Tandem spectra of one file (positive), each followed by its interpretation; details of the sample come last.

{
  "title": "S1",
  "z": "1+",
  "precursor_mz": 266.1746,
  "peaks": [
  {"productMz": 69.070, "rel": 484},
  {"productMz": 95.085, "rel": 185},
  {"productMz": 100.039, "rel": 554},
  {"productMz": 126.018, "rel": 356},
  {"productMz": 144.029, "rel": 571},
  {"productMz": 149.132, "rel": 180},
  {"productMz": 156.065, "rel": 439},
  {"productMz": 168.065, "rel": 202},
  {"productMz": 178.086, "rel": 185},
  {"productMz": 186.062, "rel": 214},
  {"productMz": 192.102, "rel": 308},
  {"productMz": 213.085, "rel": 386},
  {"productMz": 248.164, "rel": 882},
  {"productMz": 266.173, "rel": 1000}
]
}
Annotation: C15H24NO3+; most likely C15H23NO3 as [M+H]+. No structure assigned. (p = 0.78). Retention time: 7.2 min.
Assigned peaks: 266.173 = C15H24NO3+ precursor; 248.164 = C15H22NO2+ (H2O lost); 192.102 = C11H14NO2+ (C4H10O lost); 178.086 = C10H12NO2+ (C5H12O lost); 168.065 = C8H10NO3+ (C7H14 lost); 156.065 = C7H10NO3+ (C8H14 lost); 149.132 = C11H17+ (C4H7NO3 lost); 126.018 = C5H4NO3+ (C10H20 lost); 100.039 = C4H6NO2+ (C11H18O lost); 95.085 = C7H11+ (C8H13NO3 lost); 69.070 = C5H9+ (C10H15NO3 lost)

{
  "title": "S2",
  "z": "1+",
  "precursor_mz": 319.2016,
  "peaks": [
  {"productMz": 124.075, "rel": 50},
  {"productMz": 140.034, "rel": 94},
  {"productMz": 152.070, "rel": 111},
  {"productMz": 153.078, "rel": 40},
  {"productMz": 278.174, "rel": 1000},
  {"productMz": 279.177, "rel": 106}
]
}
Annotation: Low-mass fragments fit 152.070 C8H10NO2+, 140.034 C6H6NO3+, 124.075 C7H10NO+. Tentative formulas, best first: C18H27N2O3+ (89% of fragment height). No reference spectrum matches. Retention time: 7.2 min.

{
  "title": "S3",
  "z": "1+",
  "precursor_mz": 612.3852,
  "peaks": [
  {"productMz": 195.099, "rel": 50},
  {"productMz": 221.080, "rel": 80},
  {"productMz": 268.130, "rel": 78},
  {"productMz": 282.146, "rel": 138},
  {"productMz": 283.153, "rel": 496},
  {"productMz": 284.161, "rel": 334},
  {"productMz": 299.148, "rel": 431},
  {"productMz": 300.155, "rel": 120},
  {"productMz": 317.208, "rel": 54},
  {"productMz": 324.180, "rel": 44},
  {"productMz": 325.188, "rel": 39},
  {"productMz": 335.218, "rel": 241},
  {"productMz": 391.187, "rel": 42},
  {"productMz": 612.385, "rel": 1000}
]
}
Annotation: Tentative composition C31H54N3O9+. This scan alone may not settle the call. (p = 0.70). Retention time: 7.2 min.
Assigned peaks: 612.385 = C31H54N3O9+ precursor; 335.218 = C18H29N3O3+•; 324.180 = C17H26NO5+; 317.208 = C15H29N2O5+; 300.155 = C13H22N3O5+; 299.148 = C15H23O6+; 283.153 = C15H23O5+; 282.146 = C15H22O5+•; 268.130 = C14H20O5+•; 221.080 = C12H13O4+; 195.099 = C9H13N3O2+•

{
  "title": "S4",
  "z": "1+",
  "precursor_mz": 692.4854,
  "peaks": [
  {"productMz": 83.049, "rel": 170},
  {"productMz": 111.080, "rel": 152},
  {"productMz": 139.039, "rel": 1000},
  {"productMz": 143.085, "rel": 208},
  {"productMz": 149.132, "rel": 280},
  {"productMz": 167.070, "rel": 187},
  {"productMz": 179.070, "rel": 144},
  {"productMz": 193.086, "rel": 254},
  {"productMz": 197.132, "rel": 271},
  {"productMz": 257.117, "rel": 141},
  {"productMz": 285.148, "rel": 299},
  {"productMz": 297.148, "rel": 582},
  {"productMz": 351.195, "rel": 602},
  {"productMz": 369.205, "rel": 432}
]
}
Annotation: Tentative formulas, best first: C36H71NO9P+ (100% of fragment height); C43H66NO6+ (100% of fragment height). The first would be C36H70NO9P as [M+H]+. Under C36H71NO9P+: assigned ions: 369.205 C23H29O4+, 351.195 C23H27O3+, 297.148 C19H21O3+, 285.148 C18H21O3+, 257.117 C16H17O3+, 197.132 C15H17+, 193.086 C11H13O3+, 179.070 C10H11O3+, 167.070 C9H11O3+, 149.132 C11H17+, 143.085 C11H11+, 139.039 C7H7O3+, 111.080 C7H11O+, 83.049 C5H7O+. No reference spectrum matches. Retention time: 7.2 min.

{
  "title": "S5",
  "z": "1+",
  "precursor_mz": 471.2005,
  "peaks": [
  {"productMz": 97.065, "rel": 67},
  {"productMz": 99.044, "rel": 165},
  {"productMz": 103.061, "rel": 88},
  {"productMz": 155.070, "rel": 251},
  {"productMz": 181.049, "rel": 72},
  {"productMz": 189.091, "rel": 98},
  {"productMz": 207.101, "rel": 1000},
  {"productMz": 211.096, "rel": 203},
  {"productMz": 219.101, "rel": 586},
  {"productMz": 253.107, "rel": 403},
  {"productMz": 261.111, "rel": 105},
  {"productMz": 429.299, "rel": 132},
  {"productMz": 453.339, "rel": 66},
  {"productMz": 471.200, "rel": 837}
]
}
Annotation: C26H31O8+; most likely C26H30O8 as [M+H]+. No structure assigned. (p = 0.88). Retention time: 7.3 min.
Assigned peaks: 471.200 = C26H31O8+ precursor; 261.111 = C15H17O4+; 253.107 = C13H17O5+; 219.101 = C13H15O3+; 211.096 = C11H15O4+; 207.101 = C12H15O3+; 189.091 = C12H13O2+; 181.049 = C9H9O4+; 155.070 = C8H11O3+; 99.044 = C5H7O2+; 97.065 = C6H9O+

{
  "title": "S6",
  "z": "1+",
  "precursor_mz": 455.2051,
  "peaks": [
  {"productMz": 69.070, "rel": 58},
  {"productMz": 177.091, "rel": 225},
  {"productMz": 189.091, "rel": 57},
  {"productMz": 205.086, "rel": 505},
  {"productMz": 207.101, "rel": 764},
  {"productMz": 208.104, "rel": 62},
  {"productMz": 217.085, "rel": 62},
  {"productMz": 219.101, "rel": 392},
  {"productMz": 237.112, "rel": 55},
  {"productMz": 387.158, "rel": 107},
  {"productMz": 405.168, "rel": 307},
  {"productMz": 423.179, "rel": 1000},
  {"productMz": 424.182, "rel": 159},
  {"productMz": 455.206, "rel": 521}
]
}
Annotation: C26H31O7+; most likely C26H30O7 as [M+H]+. No structure assigned. (p = 0.80). Retention time: 7.2 min.
Assigned peaks: 455.206 = C26H31O7+ precursor; 423.179 = C25H27O6+ (CH4O lost); 405.168 = C25H25O5+ (CH6O2 lost); 387.158 = C25H23O4+ (CH8O3 lost); 237.112 = C13H17O4+; 219.101 = C13H15O3+; 217.085 = C13H13O3+; 207.101 = C12H15O3+; 205.086 = C12H13O3+; 189.091 = C12H13O2+; 177.091 = C11H13O2+; 69.070 = C5H9+

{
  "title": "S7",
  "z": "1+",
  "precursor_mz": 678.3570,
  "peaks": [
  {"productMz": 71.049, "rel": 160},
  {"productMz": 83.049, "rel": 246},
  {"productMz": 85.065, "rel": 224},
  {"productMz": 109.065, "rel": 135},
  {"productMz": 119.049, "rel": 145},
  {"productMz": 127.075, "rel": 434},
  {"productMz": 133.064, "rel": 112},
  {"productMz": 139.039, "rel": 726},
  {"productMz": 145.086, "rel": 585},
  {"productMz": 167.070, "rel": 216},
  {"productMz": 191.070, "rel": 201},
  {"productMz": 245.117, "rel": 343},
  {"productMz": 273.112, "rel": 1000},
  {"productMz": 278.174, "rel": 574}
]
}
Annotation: Low-mass fragments fit 145.086 C7H13O3+, 139.039 C7H7O3+, 127.075 C7H11O2+, 109.065 C7H9O+, 85.065 C5H9O+, 83.049 C5H7O+, 71.049 C4H7O+. Formula: undetermined. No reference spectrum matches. Retention time: 7.2 min.

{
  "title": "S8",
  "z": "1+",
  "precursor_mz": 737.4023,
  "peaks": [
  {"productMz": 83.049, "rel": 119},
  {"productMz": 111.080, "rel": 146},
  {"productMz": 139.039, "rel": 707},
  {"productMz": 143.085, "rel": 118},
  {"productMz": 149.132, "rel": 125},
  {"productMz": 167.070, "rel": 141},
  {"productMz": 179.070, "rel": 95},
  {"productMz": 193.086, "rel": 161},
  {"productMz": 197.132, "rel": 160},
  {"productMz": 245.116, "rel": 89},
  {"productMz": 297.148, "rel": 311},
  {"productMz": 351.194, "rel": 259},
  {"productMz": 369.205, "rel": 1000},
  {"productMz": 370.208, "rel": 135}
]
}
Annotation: Tentative composition C46H57O8+. This ion alone may not settle the call. (p = 0.77). Retention time: 7.2 min.
Assigned peaks: 369.205 = C23H29O4+; 351.194 = C23H27O3+; 297.148 = C19H21O3+; 245.116 = C15H17O3+; 197.132 = C15H17+; 193.086 = C11H13O3+; 179.070 = C10H11O3+; 167.070 = C9H11O3+; 149.132 = C11H17+; 143.085 = C11H11+; 139.039 = C7H7O3+; 111.080 = C7H11O+; 83.049 = C5H7O+

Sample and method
Source given for the study: Alternaria
MS platform: Q Exactive
Sample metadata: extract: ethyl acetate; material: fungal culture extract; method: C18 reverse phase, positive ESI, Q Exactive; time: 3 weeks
Project: Chemical and Genetic Fungal Diversity
